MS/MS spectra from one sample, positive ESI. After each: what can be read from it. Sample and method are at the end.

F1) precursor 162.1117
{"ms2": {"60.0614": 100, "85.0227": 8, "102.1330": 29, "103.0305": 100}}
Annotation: Best ion formula, uncertain: C7H16NO3+. This scan alone may not settle the call. Much of the strong signal is not assigned to this ion. Retention time: 114 s.

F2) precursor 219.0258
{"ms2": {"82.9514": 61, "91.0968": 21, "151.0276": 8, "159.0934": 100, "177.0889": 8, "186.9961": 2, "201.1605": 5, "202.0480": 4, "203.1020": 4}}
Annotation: Likely inorganic or metal-containing ion. This scan alone may not settle the call. Retention time: 111 s.

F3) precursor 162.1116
{"ms2": {"60.0793": [100, "C3H10N+"], "85.0410": 6, "102.1011": 28, "103.0618": 100}}
Annotation: Best ion formula, uncertain: C7H16NO3+. This scan alone may not settle the call. Retention time: 115 s.

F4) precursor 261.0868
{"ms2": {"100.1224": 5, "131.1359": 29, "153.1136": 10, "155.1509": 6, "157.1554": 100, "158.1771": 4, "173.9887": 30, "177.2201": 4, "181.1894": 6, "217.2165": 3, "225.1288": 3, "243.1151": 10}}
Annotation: The ion is C8H18N2NaO4S+. This scan alone may not settle the call. Much of the strong signal is not assigned to this ion. Retention time: 111 s.

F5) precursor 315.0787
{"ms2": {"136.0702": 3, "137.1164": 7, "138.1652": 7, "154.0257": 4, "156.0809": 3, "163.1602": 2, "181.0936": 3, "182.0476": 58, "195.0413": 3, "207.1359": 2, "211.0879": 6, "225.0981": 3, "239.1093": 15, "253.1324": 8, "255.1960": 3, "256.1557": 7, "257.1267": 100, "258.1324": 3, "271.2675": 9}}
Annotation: Best ion formula, uncertain: C10H16N2NaO8+. Much of the strong signal is not assigned to this ion. Retention time: 115 s.

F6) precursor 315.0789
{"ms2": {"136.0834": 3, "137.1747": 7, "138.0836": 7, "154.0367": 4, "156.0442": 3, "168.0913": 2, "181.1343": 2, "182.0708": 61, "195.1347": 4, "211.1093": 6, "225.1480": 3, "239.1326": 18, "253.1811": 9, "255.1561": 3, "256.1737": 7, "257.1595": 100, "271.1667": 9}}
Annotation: Best ion formula, uncertain: C10H16N2NaO8+. This scan alone may not settle the call. Much of the strong signal is not assigned to this ion. Retention time: 115 s.

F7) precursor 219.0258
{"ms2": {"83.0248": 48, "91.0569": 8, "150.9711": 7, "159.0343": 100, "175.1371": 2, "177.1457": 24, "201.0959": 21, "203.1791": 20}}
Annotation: Likely inorganic or metal-containing ion. This scan alone may not settle the call. Retention time: 113 s.

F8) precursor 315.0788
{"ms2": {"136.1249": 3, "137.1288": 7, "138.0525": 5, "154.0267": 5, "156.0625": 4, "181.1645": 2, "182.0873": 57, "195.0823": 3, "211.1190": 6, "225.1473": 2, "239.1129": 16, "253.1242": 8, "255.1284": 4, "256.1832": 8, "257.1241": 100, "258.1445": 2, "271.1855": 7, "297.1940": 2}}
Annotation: Best ion formula, uncertain: C10H16N2NaO8+. This scan alone may not settle the call. Much of the strong signal is not assigned to this ion. Retention time: 116 s.

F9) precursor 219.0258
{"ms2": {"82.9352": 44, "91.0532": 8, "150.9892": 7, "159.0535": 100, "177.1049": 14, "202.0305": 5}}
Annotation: Likely inorganic or metal-containing ion. This scan alone may not settle the call. Retention time: 110 s.

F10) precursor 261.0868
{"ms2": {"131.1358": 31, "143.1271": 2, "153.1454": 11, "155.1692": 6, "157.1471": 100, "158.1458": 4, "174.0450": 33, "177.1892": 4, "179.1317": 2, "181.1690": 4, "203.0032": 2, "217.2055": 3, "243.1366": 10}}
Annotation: The ion is C8H18N2NaO4S+. This scan alone may not settle the call. Much of the strong signal is not assigned to this ion. Retention time: 110 s.

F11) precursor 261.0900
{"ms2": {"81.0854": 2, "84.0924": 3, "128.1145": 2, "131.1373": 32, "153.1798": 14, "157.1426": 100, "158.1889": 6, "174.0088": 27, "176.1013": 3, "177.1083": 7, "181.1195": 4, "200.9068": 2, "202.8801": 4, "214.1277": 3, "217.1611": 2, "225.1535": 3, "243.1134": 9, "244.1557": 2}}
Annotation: Best ion formula, uncertain: C8H18N2NaO4S+. This scan alone may not settle the call. Much of the strong signal is not assigned to this ion. Retention time: 114 s.

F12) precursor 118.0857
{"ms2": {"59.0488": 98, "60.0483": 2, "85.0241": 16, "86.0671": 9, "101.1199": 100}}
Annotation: Best ion formula, uncertain: C5H12NO2+. Much of the strong signal is not assigned to this ion. Retention time: 114 s.

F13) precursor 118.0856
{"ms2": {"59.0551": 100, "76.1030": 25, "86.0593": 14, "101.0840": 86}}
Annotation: Best ion formula, uncertain: C5H12NO2+. Much of the strong signal is not assigned to this ion. Retention time: 115 s.

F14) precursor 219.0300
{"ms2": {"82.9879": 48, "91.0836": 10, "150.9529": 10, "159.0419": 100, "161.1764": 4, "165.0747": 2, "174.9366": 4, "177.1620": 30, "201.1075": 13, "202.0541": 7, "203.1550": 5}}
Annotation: Likely inorganic or metal-containing ion. This scan alone may not settle the call. Retention time: 113 s.

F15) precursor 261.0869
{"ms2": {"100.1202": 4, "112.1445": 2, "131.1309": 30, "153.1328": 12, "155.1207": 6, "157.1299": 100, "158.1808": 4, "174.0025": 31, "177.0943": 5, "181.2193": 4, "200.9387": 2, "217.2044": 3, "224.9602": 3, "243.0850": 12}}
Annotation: The ion is C8H18N2NaO4S+. This scan alone may not settle the call. Retention time: 112 s.

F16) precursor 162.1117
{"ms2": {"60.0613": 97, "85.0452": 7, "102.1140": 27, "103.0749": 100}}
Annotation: Best ion formula, uncertain: C7H16NO3+. This scan alone may not settle the call. Retention time: 116 s.

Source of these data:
Sample origin: Homo sapiens
Instrument: LTQ Orbitrap Velos (Thermo Scientific)
Preparation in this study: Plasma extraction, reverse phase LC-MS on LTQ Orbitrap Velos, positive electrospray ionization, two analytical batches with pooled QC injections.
Material: maternal plasma
Dataset: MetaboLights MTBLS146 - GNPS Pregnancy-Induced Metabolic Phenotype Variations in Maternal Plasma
Tags: Homo sapiens
